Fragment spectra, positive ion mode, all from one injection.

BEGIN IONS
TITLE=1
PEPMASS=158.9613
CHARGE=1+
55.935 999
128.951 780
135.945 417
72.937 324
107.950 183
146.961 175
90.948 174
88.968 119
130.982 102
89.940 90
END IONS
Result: Reads as inorganic or metal-containing ion. RT = 130 s

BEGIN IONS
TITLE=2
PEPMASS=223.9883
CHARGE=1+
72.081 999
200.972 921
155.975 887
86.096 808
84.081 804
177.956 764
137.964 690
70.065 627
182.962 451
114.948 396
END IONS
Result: Reads as inorganic or metal-containing ion. A better scan would help confirm this. RT = 130 s

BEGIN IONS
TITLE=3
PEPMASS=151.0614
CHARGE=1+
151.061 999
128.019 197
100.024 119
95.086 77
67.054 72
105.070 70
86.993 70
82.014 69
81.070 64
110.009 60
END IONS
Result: Ion formula C6H7N4O+; adduct and structure open. A better scan would help confirm this. RT = 130 s

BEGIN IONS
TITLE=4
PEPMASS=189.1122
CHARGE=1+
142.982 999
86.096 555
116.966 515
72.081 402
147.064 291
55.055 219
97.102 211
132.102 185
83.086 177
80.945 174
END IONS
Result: By mass alone: 132.102 C6H14NO2+, 97.102 C7H13+, 86.096 C5H12N+, 83.086 C6H11+, 72.081 C4H10N+, 55.055 C4H7+. RT = 128 s

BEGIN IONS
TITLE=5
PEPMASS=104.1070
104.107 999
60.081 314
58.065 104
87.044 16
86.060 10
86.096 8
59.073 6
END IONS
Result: [M]+ of C5H14NO; a weak lead is Choline, C[N+](C)(C)CCO or something close to it. Likely class: Organonitrogen compounds. RT = 128 s.
Fragment ions: 58.065 = C3H8N+ (C2H6O lost) | 60.081 = C3H10N+ (C2H4O lost) | 104.107 = C5H14NO+ precursor
Candidates for C5H14NO [M]+, with the chance of each: Choline, C[N+](C)(C)CCO: 48% | other: 52%

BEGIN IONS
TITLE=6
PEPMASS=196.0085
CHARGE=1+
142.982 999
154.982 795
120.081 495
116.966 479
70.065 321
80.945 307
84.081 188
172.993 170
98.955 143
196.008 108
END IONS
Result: Reads as metal adduct ion. RT = 128 s

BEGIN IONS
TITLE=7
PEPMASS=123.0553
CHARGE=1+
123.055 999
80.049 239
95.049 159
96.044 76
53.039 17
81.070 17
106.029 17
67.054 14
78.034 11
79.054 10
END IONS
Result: [M+H]+ of C6H6N2O; a weak lead is Nicotinamide, NC(=O)c1cccnc1 or something close to it. RT = 129 s.
Fragment ions: 53.039 = C4H5+ (C2H2N2O lost) | 67.054 = C5H7+ (CN2O lost) | 78.034 = C5H4N+ (CH3NO lost) | 80.049 = C5H6N+ (HNCO lost) | 96.044 = C5H6NO+ (HCN lost) | 106.029 = C6H4NO+ (NH3 lost) | 123.055 = C6H7N2O+ precursor
Candidates for C6H6N2O [M+H]+, with the chance of each: Nicotinamide, NC(=O)c1cccnc1: 41% | other: 59%

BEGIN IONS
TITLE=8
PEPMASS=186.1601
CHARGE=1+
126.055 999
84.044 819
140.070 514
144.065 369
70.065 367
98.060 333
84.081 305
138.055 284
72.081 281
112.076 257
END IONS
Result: Best ion formula, uncertain: C9H20N3O+. Another ion of the same compound would help confirm this. RT = 129 s.
Fragment ions: 70.065 = C4H8N+ | 72.081 = C4H10N+ | 84.044 = C4H6NO+ | 84.081 = C5H10N+ | 98.060 = C5H8NO+ (C4H12N2 lost) | 112.076 = C6H10NO+ (C3H10N2 lost)

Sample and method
Instrument: Q Exactive
Study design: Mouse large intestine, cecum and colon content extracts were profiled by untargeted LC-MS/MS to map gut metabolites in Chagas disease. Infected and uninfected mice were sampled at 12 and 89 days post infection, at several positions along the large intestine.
This injection: run type: pooled QC; method: reverse phase C8, positive ESI, Q Exactive Plus, ddMS2
Title: Mice GIMap Large-Intestine Positive
Accession: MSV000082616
